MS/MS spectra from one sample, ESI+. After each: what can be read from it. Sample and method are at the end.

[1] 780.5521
DOMINANT [> 50 %]: 146.981 [C2H5NaO4P+]; 780.552 [C42H80NNaO8P+ precursor]; 721.479 [C39H71NaO8P+]; 597.486 | MAJOR [20–50 %]: 723.492 [C39H73NaO8P+]; 575.504 [C37H67O4+]; 722.482; 598.489; 599.499 | MINOR [5–20 %]: 184.073; 577.518; 576.506; 724.496; 86.097 [C5H12N+]; 600.504 | TRACE [≤ 5 %]: 465.236 [C23H39NaO6P+]; 164.992 [C2H7NaO5P+]; 578.522; 239.237; 441.238; 147.984; 263.236
Result: A weak lead: PC 34:2, C42H80NO8P, [M+Na]+. RT 13.1 min.

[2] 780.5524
DOMINANT [> 50 %]: 184.072 | MAJOR [20–50 %]: 146.981 [C2H5NaO4P+]; 780.552 [C42H80NNaO8P+ precursor]; 597.484 | MINOR [5–20 %]: 721.476 [C39H71NaO8P+]; 723.490 [C39H73NaO8P+]; 599.498 [C37H68NaO4+]; 575.503 [C37H67O4+]; 722.481; 598.490; 577.522 | TRACE [≤ 5 %]: 724.501; 478.333; 389.305; 576.505; 185.078; 502.324; 86.096; 578.525; 600.500; 164.992; 124.999
Result: Ion formula probably C42H80NNaO8P+. Likely class: Glycerophospholipids. RT 8.1 min.

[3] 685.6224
DOMINANT [> 50 %]: 386.342 [C26H44NO+]; 384.326 [C26H42NO+] | MAJOR [20–50 %]: 387.344; 401.353 [C26H45N2O+] | MINOR [5–20 %]: 667.613 [C44H79N2O2+]; 403.367 [C26H47N2O+]; 385.330; 105.069 [C8H9+]; 668.625; 355.297 [C25H39O+] | TRACE [≤ 5 %]: 402.357; 117.071; 367.298 [C26H39O+]; 388.345; 404.374; 184.071; 356.299
Result: Ion formula probably C44H81N2O3+. RT 11.1 min.
Ranked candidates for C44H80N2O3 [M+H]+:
  CCCCCCCCCCCCCCCCCC(=O)NCc1cccc(CNC(=O)CCCCCCCCCCC(O)CCCCCC)c1, p=26%
  none of these, p=74%

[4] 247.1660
DOMINANT [> 50 %]: 124.086 [C6H10N3+] | MAJOR [20–50 %]: 148.086 [C8H10N3+] | MINOR [5–20 %]: 165.115; 107.061; 125.089; 189.111 | TRACE [≤ 5 %]: 83.059
Result: Ion formula probably C12H19N6+. RT 13.2 min.

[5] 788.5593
DOMINANT [> 50 %]: 184.072; 146.981 [C2H5NaO4P+] | MAJOR [20–50 %]: 729.484 [C41H71NaO7P+]; 788.559 [C44H80NNaO7P+ precursor] | MINOR [5–20 %]: 730.484; 733.513; 605.491; 786.612; 279.268 [C19H35O+]; 731.504; 478.326; 185.077; 785.573; 86.095 [C5H12N+]; 726.506; 606.495 [C35H70NNaO3P+]; 502.332 | TRACE [≤ 5 %]: 649.513; 784.585; 627.530; 747.496; 164.007
Result: Ion formula probably C44H80NNaO7P+. Likely class: Glycerophospholipids. RT 12.2 min.

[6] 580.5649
DOMINANT [> 50 %]: 278.284 [C19H36N+] | MAJOR [20–50 %]: 279.289; 296.295 | MINOR [5–20 %]: 578.665; 266.284 [C18H36N+]; 297.299; 311.298 | TRACE [≤ 5 %]: 562.552 [C37H72NO2+]; 280.293; 544.552; 298.313
Result: Probably Cer 37:1;O2, C37H73NO3, as [M+H]+. A better scan would help confirm this. RT 12.4 min.

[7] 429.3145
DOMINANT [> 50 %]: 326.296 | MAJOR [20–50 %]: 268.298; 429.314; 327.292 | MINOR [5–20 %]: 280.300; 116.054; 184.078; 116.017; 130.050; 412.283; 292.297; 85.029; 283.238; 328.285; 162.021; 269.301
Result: Ion C23H45N2O3S+, likely [M+H]+ of C23H44N2O3S; structure open. RT 9.1 min.

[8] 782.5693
DOMINANT [> 50 %]: 184.073 | MINOR [5–20 %]: 780.552; 146.981; 597.485; 721.479; 782.568 [C44H81NO8P+ precursor]; 575.504 [C37H67O4+]; 185.076; 722.482; 598.489 | TRACE [≤ 5 %]: 576.505
Result: Ion formula probably C44H81NO8P+. Likely class: Glycerophospholipids. RT 10.2 min.

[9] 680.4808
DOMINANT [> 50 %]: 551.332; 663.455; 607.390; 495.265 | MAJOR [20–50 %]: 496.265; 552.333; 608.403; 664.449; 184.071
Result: Ion formula probably C42H67NO4P+. RT 11.8 min.

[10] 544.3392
DOMINANT [> 50 %]: 184.073 | MINOR [5–20 %]: 146.982; 483.248; 337.274 [C21H37O3+]; 185.075 | TRACE [≤ 5 %]: 542.319; 86.096; 125.001; 338.279; 544.342 [C28H51NO7P+ precursor]; 339.288; 485.259
Result: Probably LPC 20:4, C28H50NO7P, as [M+H]+. RT 13.2 min.

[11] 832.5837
DOMINANT [> 50 %]: 184.072; 832.580 [C46H84NNaO8P+ precursor] | MAJOR [20–50 %]: 649.520 [C43H69O4+]; 773.511; 146.981 [C2H5NaO4P+]; 650.518; 774.511 [C43H76NaO8P+•] | MINOR [5–20 %]: 627.539; 775.511; 651.530; 86.097 [C5H12N+]; 628.548; 830.571 | TRACE [≤ 5 %]: 648.496; 185.076; 772.486
Result: Ion formula probably C46H84NNaO8P+. Likely class: Glycerophospholipids. RT 10.4 min.

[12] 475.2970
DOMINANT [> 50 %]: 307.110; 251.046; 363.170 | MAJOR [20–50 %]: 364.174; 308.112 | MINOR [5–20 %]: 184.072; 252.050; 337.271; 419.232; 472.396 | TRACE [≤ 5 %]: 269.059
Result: Ion C28H44O4P+, likely [M+H]+ of C28H43O4P; structure open. RT 8.2 min.

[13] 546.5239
DOMINANT [> 50 %]: 262.252 [C18H32N+] | MAJOR [20–50 %]: 184.071; 263.256; 280.263 [C18H34NO+] | MINOR [5–20 %]: 264.270; 250.251 [C17H32N+]; 298.351; 251.256; 284.292
Result: Probably Cer 36:2;O2, C36H69NO3, as [M+H-H2O]+. A better scan would help confirm this. RT 11.5 min.

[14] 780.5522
DOMINANT [> 50 %]: 146.981 [C2H5NaO4P+]; 780.553 [C42H80NNaO8P+ precursor]; 597.486 | MAJOR [20–50 %]: 721.478 [C39H71NaO8P+]; 575.504; 722.483; 723.492 [C39H73NaO8P+]; 598.489 | MINOR [5–20 %]: 599.499; 577.519 [C37H69O4+]; 576.509; 86.097 [C5H12N+]; 724.496; 600.503; 184.072 | TRACE [≤ 5 %]: 164.991 [C2H7NaO5P+]; 578.524; 465.238 [C23H39NaO6P+]; 147.985; 239.236; 441.239
Result: A weak lead: PC 34:2, C42H80NO8P, [M+Na]+. RT 12.4 min.

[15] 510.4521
DOMINANT [> 50 %]: 510.452 [C31H60NO4+ precursor] | MAJOR [20–50 %]: 85.028 [C4H5O2+] | MINOR [5–20 %]: 144.102 [C7H14NO2+] | TRACE [≤ 5 %]: 451.382; 349.344 [C24H45O+]; 452.379; 145.106; 311.221 [C18H31O4+]; 86.031; 184.069; 269.174 [C15H25O4+]; 135.118; 297.208; 353.267 [C21H37O4+]; 283.193; 350.349; 367.282; 339.252; 331.338; 381.300; 95.086; 157.052
Result: A weak lead: CAR 24:1, C31H60NO4, [M]+. RT 9.5 min.

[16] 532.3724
DOMINANT [> 50 %]: 473.300 [C23H47NaO6P+]; 471.284 | MAJOR [20–50 %]: 474.302; 104.107 [C5H14NO+] | MINOR [5–20 %]: 532.371 [C26H56NNaO6P+ precursor]; 472.287; 530.359; 146.981 [C2H5NaO4P+] | TRACE [≤ 5 %]: 86.095; 475.309; 184.077
Result: A weak lead: LPC O-18:0, C26H56NO6P, [M+Na]+. RT 7.9 min.

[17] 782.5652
DOMINANT [> 50 %]: 184.072 | MAJOR [20–50 %]: 146.981 | MINOR [5–20 %]: 780.551; 782.565 [C44H81NO8P+ precursor]; 597.484; 721.477; 723.490 [C41H72O8P+]; 599.498; 575.500 [C37H67O4+] | TRACE [≤ 5 %]: 577.520; 598.489; 722.480; 86.097; 724.498; 185.076; 576.506; 124.997
Result: Ion formula probably C44H81NO8P+. Likely class: Glycerophospholipids. RT 8.0 min.

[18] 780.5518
DOMINANT [> 50 %]: 184.073 | MAJOR [20–50 %]: 780.552 [C42H80NNaO8P+ precursor]; 146.981 [C2H5NaO4P+] | MINOR [5–20 %]: 597.485; 721.477 [C39H71NaO8P+]; 575.503 [C37H67O4+]; 598.489; 722.482; 185.076 | TRACE [≤ 5 %]: 576.506; 86.096; 387.290
Result: Ion formula probably C42H80NNaO8P+. Likely class: Glycerophospholipids. RT 10.3 min.

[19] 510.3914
DOMINANT [> 50 %]: 184.073; 104.107 [C5H14NO+]; 510.392 [C26H57NO6P+ precursor]; 508.376 | MAJOR [20–50 %]: 124.999 [C2H6O4P+] | MINOR [5–20 %]: 240.099 [C8H19NO5P+]; 86.096 [C5H12N+]; 181.025 [C5H10O5P+]; 185.076; 105.110 | TRACE [≤ 5 %]: 166.062 [C5H13NO3P+]
Result: Ion C26H57NO6P+, likely [M+H]+ of C26H56NO6P; structure open. Likely class: Glycerophospholipids. RT 7.8 min.

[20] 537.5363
DOMINANT [> 50 %]: 282.279 [C18H36NO+] | MAJOR [20–50 %]: 283.283 | MINOR [5–20 %]: 299.305 [C18H39N2O+]; 281.295 [C18H37N2+] | TRACE [≤ 5 %]: 300.308; 537.534 [C34H69N2O2+ precursor]
Result: Tentatively N-[2-(hexadecanoylamino)ethyl]hexadecanamide, CCCCCCCCCCCCCCCC(=O)NCCNC(=O)CCCCCCCCCCCCCCC or a related isomer (C34H68N2O2, [M+H]+). Likely class: Fatty Acyls. RT 12.0 min.
Ranked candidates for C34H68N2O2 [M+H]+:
  N-[2-(hexadecanoylamino)ethyl]hexadecanamide, CCCCCCCCCCCCCCCC(=O)NCCNC(=O)CCCCCCCCCCCCCCC, p=68%
  none of these, p=32%

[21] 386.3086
DOMINANT [> 50 %]: 386.309 [C22H44NO2S+ precursor]; 340.303 [C21H42NS+] | MAJOR [20–50 %]: 268.300 [C18H38N+]; 299.277 [C19H39S+] | MINOR [5–20 %]: 294.316 [C20H40N+]; 341.306; 324.270 [C20H38NS+]; 370.279; 368.298 [C22H42NOS+]; 297.261 [C19H37S+]; 369.283; 134.028; 342.302 | TRACE [≤ 5 %]: 300.277; 102.037 [C4H8NS+]; 306.319; 323.276 [C21H39S+]; 90.036 [C3H8NS+]; 269.305; 295.318; 97.100 [C7H13+]; 298.261
Result: Ion formula probably C22H44NO2S+. RT 8.3 min.

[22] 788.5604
DOMINANT [> 50 %]: 184.073; 729.486 | MAJOR [20–50 %]: 146.981 [C2H5NaO4P+]; 788.556 [C44H80NNaO7P+ precursor]; 730.487 | MINOR [5–20 %]: 733.514; 605.494 [C41H65O3+]; 185.075; 279.271; 785.581; 731.488; 164.992 [C2H7NaO5P+]; 579.532; 786.598; 583.504 | TRACE [≤ 5 %]: 86.097 [C5H12N+]; 732.497; 606.501; 784.570; 780.568; 502.329; 726.516
Result: Ion formula probably C44H80NNaO7P+. Likely class: Glycerophospholipids. RT 12.9 min.

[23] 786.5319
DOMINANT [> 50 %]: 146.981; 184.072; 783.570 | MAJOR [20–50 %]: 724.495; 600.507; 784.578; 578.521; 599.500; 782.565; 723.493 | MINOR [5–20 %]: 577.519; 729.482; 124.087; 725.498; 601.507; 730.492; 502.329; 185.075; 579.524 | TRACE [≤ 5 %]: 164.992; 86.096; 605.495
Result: Ion formula probably C42H77NO10P+. A better scan would help confirm this. RT 11.8 min.

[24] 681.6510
DOMINANT [> 50 %]: 381.384 [C24H49N2O+]; 645.629 [C42H81N2O2+] | MAJOR [20–50 %]: 646.634; 382.387; 364.356 [C24H46NO+] | MINOR [5–20 %]: 647.640; 100.112 [C6H14N+]; 663.636 [C42H83N2O3+]; 365.361 | TRACE [≤ 5 %]: 383.388; 664.642; 681.655 [C42H85N2O4+ precursor]; 117.138
Result: Tentatively CCCCCCC(O)CCCCCCCCCCC(=O)NCCCCCCNC(=O)CCCCCCCCCCC(O)CCCCCC or a related isomer (C42H84N2O4, [M+H]+). Likely class: Fatty Acyls. RT 9.6 min.
Ranked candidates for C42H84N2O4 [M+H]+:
  CCCCCCC(O)CCCCCCCCCCC(=O)NCCCCCCNC(=O)CCCCCCCCCCC(O)CCCCCC, p=51%
  CCCCCCCCC(O)CCCCCCCCC(=O)NCCCCCCNC(=O)CCCCCCCCC(O)CCCCCCCC, p=4%
  none of these, p=45%

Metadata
Source given for the study: food metagenome
Mass spectrometer: maXis
Study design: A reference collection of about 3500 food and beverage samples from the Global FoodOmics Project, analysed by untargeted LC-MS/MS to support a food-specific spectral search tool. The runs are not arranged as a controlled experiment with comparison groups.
Material: food and beverage
Method: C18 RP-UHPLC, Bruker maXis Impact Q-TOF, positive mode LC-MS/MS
Extract: ethanol
Study: Global Foodomics dataset 3500
Accession: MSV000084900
